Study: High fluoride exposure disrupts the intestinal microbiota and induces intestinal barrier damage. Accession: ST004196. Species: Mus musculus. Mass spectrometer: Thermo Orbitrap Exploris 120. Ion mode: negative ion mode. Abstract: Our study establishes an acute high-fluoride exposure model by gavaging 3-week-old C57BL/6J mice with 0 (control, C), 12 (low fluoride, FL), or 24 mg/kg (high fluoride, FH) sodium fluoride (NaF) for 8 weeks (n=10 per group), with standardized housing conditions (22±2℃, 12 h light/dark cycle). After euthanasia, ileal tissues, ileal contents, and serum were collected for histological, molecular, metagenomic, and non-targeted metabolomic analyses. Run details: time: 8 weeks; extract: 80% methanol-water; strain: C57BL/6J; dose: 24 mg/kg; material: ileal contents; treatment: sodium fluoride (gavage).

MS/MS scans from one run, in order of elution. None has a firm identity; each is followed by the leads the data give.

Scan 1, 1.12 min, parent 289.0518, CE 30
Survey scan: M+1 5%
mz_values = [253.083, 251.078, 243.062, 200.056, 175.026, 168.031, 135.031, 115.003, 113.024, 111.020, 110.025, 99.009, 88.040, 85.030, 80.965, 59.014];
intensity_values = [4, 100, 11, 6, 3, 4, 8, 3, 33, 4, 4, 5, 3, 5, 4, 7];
[M+Cl]- of C10H12N4O4, probably Deoxyinosine, O=c1[nH]cnc2c1ncn2C1CC(O)C(CO)O1. The selected precursor is its M+2 isotope peak. (p = 0.80)

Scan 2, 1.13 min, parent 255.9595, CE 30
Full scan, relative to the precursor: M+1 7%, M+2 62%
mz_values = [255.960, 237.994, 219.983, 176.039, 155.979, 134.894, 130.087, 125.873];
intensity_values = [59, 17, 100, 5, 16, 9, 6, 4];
Precursor loses HCl to 219.983. Formula: undetermined. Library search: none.

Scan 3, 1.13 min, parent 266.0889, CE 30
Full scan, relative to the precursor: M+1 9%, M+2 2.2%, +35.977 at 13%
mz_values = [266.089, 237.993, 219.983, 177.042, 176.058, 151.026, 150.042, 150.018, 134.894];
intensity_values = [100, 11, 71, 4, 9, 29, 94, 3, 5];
Tentatively 2'-Deoxyguanosine, N=c1nc(O)c2ncn(C3CC(O)C(CO)O3)c2[nH]1 (C10H13N5O4, [M-H]-). (p = 0.65).
Chance of each structure for C10H13N5O4 [M-H]-: 2'-Deoxyguanosine, N=c1nc(O)c2ncn(C3CC(O)C(CO)O3)c2[nH]1 65% | O=c1[nH]c(NC2CC(O)C(CO)O2)nc2nc[nH]c12 6% | something else 29%
Peak formulas, by exact mass: m/z 150.042 C5H4N5O- | m/z 151.026 C5H3N4O2- | m/z 176.058 C7H6N5O- (loss of C3H6O3) | m/z 177.042 C7H5N4O2- (loss of C3H7NO2) | m/z 266.089 precursor

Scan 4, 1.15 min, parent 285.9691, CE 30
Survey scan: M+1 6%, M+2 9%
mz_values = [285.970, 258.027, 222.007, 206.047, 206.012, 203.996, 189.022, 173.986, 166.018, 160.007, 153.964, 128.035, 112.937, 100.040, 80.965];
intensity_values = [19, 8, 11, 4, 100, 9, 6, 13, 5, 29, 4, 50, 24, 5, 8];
Precursor loses SO3 to 206.012. Formula candidates: C6H8NO8S2-, score 0.65. If right, neutral C6H9NO8S2, [M-H]-. Assuming C6H8NO8S2-: main product ions: 222.007 C6H8NO6S-, 206.012 C6H8NO5S-, 203.996 C6H6NO5S-, 173.986 C5H4NO4S-, 166.018 C4H8NO4S-, 160.007 C5H6NO3S-, 153.964 C2H4NO3S2-, 128.035 C5H6NO3-, 112.937 HO3S2-, 100.040 C4H6NO2-, 80.965 HO3S-. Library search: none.

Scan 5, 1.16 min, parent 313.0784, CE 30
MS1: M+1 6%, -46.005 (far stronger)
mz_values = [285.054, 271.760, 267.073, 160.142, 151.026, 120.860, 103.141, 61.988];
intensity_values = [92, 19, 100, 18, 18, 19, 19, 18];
Best ion formula, uncertain: C11H13N4O7-.

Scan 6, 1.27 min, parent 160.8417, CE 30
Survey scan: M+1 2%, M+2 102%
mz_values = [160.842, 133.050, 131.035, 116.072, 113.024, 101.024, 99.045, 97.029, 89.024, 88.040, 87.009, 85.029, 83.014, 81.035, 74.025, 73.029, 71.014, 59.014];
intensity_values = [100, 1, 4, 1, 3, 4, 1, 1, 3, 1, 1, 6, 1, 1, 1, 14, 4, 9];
Formula: undetermined. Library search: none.

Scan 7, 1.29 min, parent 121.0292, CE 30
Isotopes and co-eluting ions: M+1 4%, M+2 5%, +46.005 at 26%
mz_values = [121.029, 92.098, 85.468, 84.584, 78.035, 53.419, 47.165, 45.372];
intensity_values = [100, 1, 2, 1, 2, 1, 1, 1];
Best ion formula, uncertain: C7H5O2-. A better scan would help confirm this.

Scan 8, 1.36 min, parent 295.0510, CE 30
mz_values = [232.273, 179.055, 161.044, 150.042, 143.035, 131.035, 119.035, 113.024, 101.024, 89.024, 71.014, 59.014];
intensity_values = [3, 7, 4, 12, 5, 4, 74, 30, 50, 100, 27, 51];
Tentatively 5-Methyluridine, Cc1cn(C2OC(CO)C(O)C2O)c(=O)[nH]c1=O (C10H14N2O6, [M+Cl]-). The selected precursor is its M+2 isotope peak. (p = 0.66) The spectrum may be mixed.

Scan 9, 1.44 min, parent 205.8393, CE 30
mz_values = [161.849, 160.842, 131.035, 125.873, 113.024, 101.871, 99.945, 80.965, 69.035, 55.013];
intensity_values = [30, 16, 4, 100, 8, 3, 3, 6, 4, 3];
Reads as inorganic or metal-containing ion. (p = 0.80)

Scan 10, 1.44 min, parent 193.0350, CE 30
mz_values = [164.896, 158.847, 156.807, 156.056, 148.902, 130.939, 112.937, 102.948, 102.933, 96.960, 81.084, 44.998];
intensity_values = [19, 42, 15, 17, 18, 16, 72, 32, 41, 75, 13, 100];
Best ion formula, uncertain: C6H9O7-. Some main peaks are unassigned, so the spectrum may be mixed. The spectrum may be mixed.

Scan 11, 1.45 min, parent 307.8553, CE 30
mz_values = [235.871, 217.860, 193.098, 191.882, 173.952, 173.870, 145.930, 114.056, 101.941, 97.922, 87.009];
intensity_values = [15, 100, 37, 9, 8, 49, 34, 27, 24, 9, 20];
Reads as inorganic or metal-containing ion. (p = 0.80)

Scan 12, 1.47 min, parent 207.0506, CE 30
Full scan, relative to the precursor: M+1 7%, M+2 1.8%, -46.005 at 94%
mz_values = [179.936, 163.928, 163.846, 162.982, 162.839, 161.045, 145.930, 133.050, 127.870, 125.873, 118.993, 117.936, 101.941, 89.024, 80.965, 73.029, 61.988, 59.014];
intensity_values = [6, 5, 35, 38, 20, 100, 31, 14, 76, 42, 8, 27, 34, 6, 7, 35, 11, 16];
The ion is C7H11O7-. Some main peaks are unassigned, so the spectrum may be mixed.

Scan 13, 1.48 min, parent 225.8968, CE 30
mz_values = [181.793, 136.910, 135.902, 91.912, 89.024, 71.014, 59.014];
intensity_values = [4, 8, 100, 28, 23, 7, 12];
Reads as inorganic or metal-containing ion. (p = 0.80)

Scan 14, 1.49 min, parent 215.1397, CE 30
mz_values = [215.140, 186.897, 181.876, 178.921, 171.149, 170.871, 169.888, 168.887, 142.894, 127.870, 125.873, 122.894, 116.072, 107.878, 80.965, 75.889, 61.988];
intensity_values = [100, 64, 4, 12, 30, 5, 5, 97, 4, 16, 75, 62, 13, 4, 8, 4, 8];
The ion is C10H19N2O3-. Some main peaks are unassigned, so the spectrum may be mixed. The spectrum may be mixed.

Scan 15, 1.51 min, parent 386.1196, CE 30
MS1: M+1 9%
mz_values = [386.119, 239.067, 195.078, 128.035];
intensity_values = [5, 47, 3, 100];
Best ion formula, uncertain: C15H20N3O9-. (p = 0.81).
Peak formulas, by exact mass: m/z 128.035 C5H6NO3- | m/z 239.067 C10H11N2O5- | m/z 386.119 precursor

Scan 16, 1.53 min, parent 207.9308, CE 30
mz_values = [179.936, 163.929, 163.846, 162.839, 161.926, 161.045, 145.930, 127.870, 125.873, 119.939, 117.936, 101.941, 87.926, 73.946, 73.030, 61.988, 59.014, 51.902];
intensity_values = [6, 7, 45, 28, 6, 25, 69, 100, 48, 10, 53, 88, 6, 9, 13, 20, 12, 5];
Reads as inorganic or metal-containing ion. (p = 0.80) The spectrum may be mixed.

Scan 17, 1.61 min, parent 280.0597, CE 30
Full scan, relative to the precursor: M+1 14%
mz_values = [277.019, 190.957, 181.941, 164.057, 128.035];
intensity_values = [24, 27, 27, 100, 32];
Formula: undetermined. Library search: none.

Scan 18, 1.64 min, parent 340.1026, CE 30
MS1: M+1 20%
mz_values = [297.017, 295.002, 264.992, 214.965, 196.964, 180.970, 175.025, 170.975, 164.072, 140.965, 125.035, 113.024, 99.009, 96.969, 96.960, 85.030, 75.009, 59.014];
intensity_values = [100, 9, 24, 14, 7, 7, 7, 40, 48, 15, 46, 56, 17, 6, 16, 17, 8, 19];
The ion is C15H18NO8-. A better scan would help confirm this. Some main peaks are unassigned, so the spectrum may be mixed.

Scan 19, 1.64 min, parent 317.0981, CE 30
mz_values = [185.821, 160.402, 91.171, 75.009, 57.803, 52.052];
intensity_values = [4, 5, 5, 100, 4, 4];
The ion is C12H17N2O8-. A better scan would help confirm this. (p = 0.94).
Peak formulas, by exact mass: m/z 75.009 C2H3O3-

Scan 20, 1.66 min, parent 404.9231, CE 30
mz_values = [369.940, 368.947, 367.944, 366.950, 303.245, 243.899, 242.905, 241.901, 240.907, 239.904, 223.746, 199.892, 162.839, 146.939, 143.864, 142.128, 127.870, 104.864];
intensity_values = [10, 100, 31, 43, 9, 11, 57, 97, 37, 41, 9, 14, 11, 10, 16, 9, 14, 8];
Reads as inorganic or metal-containing ion. (p = 0.80)

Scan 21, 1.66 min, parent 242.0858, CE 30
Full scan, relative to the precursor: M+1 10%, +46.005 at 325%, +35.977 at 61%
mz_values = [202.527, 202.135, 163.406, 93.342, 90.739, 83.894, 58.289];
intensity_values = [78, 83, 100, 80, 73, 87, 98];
The ion is C10H13N2O5-. The selected precursor is its M+1 isotope peak.

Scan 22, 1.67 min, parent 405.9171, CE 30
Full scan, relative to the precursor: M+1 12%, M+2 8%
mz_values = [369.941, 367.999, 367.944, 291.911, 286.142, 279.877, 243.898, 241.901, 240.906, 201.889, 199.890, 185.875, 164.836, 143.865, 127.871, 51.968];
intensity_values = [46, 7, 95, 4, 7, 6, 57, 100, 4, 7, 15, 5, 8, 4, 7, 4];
Reads as inorganic or metal-containing ion. (p = 0.80)

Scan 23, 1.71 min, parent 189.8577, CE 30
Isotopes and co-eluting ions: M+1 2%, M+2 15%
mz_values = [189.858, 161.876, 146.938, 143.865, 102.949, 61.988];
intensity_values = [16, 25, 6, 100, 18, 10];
Reads as inorganic or metal-containing ion. A better scan would help confirm this. (p = 0.78)

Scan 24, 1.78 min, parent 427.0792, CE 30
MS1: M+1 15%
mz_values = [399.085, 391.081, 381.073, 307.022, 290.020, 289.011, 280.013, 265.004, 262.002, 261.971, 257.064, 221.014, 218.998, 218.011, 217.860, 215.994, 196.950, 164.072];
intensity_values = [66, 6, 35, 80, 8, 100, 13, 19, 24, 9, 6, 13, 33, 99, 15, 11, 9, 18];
Precursor loses CO to 399.085, CH2O2 to 381.073. Formula: undetermined. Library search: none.

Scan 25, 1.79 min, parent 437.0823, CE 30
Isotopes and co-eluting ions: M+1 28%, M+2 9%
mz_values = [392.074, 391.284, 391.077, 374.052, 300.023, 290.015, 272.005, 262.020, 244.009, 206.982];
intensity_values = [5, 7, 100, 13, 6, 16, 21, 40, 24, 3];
Precursor loses CH2O2 to 391.077. Formula candidates: C18H17N2O11-, score 0.88. Assuming C18H17N2O11-: main product ions: 391.077 C17H15N2O9-, 290.015 C9H8NO10-, 272.005 C9H6NO9-, 262.020 C8H8NO9-, 244.009 C8H6NO8-. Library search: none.
